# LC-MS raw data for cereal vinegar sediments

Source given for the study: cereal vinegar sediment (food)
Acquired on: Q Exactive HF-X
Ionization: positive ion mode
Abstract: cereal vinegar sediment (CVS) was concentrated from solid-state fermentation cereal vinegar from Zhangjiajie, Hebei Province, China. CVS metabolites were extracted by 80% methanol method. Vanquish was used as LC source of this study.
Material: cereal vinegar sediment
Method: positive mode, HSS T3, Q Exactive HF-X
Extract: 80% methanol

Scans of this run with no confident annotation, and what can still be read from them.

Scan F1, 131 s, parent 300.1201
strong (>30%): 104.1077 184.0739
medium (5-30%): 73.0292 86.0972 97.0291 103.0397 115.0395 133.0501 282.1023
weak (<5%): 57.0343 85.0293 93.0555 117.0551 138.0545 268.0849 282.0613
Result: Peaks explained: 184.0739 C5H15NO4P+, 133.0501 C5H9O4+, 104.1077 C5H14NO+, 97.0291 C5H5O2+. Likely the lipid LPC 2:0 (C10H22NO7P, [M+H]+). Estimated probability 0.76.

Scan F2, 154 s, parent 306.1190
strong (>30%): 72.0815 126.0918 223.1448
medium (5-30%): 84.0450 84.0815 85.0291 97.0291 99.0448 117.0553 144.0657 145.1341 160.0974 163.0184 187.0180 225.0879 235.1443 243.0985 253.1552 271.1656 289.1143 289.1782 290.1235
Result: Ion formula probably C12H20NO8+. This scan alone may not settle the call. Some main peaks are unassigned, so the spectrum may be mixed.

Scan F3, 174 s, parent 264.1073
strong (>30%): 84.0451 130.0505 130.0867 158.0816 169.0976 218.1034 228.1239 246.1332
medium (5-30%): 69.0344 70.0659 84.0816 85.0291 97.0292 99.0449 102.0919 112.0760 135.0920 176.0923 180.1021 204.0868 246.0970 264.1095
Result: Neutral losses: H2O to 246.0970, CH2O2 to 218.1034, C2H4O2 to 204.0868, C6H12O6 to 84.0451. Fragment formulas: 158.0816 C7H12NO3+, 84.0451 C4H6NO+. C10H18NO7+; most likely C10H17NO7 as [M+H]+. No structure assigned. Estimated probability 0.85.

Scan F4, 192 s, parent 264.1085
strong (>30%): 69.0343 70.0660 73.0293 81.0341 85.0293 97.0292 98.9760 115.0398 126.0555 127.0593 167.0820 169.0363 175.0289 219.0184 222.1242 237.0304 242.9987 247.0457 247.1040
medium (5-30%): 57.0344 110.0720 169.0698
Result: Ion formula probably C10H18NO7+. This scan alone may not settle the call. Estimated probability 0.78.

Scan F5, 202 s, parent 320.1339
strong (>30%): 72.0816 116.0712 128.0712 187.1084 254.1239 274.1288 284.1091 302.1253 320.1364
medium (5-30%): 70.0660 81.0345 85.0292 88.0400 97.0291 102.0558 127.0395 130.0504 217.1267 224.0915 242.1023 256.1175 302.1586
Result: Neutral losses: H2O to 302.1253, CH2O2 to 274.1288. Fragments: 302.1253 C13H20NO7+, 274.1288 C12H20NO6+, 254.1239 C9H20NO7+, 128.0712 C6H10NO2+, 116.0712 C5H10NO2+, 72.0816 C4H10N+. C13H22NO8+; most likely C13H21NO8 as [M+H]+. No structure assigned. Class: Carboxylic acids and derivatives. Estimated probability 0.86.

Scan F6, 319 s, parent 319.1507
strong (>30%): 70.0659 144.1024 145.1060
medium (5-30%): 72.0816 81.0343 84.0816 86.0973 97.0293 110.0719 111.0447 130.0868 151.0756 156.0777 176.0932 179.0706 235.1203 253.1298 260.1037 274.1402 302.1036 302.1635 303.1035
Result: C13H23N2O7+; most likely C13H22N2O7 as [M+H]+. No structure assigned. This scan alone may not settle the call. Estimated probability 0.71.
